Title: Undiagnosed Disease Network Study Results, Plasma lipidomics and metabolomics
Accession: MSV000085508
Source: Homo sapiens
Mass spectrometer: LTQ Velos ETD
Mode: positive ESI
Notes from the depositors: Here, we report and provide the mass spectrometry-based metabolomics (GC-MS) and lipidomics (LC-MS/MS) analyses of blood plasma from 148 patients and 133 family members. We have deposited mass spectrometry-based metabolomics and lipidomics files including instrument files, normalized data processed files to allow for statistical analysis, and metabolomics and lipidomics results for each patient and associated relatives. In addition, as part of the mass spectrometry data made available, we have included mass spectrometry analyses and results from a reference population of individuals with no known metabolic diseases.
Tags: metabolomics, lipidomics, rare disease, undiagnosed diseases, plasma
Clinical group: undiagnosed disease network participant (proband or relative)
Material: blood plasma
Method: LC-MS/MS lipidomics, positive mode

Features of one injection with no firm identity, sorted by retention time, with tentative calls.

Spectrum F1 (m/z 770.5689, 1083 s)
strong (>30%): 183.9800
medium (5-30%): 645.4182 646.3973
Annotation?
Best ion formula, uncertain: C43H81NO8P+. Class: Glycerophospholipids.

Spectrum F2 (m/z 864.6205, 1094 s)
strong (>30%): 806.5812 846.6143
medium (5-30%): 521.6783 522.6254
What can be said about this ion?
Best ion formula, uncertain: C46H88NO13+. The selected precursor is its M+2 isotope peak.

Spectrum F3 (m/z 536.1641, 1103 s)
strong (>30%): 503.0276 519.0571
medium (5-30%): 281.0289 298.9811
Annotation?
Likely siloxane background ion. A better scan would help confirm this.

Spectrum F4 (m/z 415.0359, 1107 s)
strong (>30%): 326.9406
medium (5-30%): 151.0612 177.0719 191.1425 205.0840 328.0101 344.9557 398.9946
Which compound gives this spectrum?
Likely inorganic or metal-containing ion. A better scan would help confirm this.

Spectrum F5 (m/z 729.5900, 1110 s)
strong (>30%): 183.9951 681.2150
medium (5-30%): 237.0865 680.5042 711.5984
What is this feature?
Best ion formula, uncertain: C41H82N2O6P+. A better scan would help confirm this. Much of the strong signal is not assigned to this ion.

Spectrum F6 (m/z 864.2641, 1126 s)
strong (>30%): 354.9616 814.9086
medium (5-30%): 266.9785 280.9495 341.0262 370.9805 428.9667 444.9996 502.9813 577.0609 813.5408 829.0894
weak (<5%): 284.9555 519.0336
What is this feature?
Likely siloxane background ion. A better scan would help confirm this.

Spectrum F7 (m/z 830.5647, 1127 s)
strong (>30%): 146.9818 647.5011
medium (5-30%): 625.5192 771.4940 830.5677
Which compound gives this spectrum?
Ion C46H82NNaO8P+, likely [M+Na]+ of C46H82NO8P; structure open. Class: Glycerophospholipids.
Annotated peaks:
830.5677 precursor
771.4940 C43H73NaO8P+ (C3H9N lost)
625.5192 C41H69O4+
146.9818 C2H5NaO4P+

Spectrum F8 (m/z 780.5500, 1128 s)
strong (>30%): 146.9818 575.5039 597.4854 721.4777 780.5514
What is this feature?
Ion C42H80NNaO8P+, likely [M+Na]+ of C42H80NO8P; structure open. Class: Glycerophospholipids.
Annotated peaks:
780.5514 precursor
721.4777 C39H71NaO8P+ (C3H9N lost)
575.5039 C37H67O4+
146.9818 C2H5NaO4P+

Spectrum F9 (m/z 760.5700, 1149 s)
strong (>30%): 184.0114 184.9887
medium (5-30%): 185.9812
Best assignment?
Best ion formula, uncertain: C45H78NO8+. A better scan would help confirm this. Much of the strong signal is not assigned to this ion.

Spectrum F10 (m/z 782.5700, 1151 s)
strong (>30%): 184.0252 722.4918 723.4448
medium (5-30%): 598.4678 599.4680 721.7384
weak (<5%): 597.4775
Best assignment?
Best ion formula, uncertain: C44H81NO8P+. A better scan would help confirm this.

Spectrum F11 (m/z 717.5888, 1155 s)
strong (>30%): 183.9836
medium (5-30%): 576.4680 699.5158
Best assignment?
Best ion formula, uncertain: C40H82N2O6P+. A better scan would help confirm this. Much of the strong signal is not assigned to this ion.

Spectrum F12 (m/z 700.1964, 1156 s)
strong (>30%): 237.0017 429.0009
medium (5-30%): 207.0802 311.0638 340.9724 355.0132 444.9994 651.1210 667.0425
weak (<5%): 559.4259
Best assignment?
Likely siloxane background ion. A better scan would help confirm this.

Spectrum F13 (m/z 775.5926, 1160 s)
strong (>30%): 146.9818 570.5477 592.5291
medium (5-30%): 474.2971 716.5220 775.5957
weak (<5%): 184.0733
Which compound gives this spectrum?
Best ion formula, uncertain: C42H84N2O8P+. A better scan would help confirm this.
Annotated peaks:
775.5957 precursor
716.5220 C39H75NO8P+ (C3H9N lost)
592.5291 C37H70NO4+ (C5H14NO4P lost)
474.2971 C24H45NO6P+
184.0733 C5H15NO4P+

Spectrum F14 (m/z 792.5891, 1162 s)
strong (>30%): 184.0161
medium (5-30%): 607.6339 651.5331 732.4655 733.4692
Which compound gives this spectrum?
Ion C46H83NO7P+, likely [M+H]+ of C46H82NO7P; structure open. A better scan would help confirm this.
Annotated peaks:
184.0161 C7H7NO3P+

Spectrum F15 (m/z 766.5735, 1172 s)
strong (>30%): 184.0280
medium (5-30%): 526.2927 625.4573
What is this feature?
Best ion formula, uncertain: C44H81NO7P+. Class: Glycerophospholipids. A better scan would help confirm this.
Annotated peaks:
625.4573 C36H66O6P+ (C8H15NO lost)
526.2927 C27H45NO7P+
184.0280 C8H9O3P+•

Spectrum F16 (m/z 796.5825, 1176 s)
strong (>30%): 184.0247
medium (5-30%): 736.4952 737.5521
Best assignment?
Best ion formula, uncertain: C45H83NO8P+.
Annotated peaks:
184.0247 C7H6NO5+
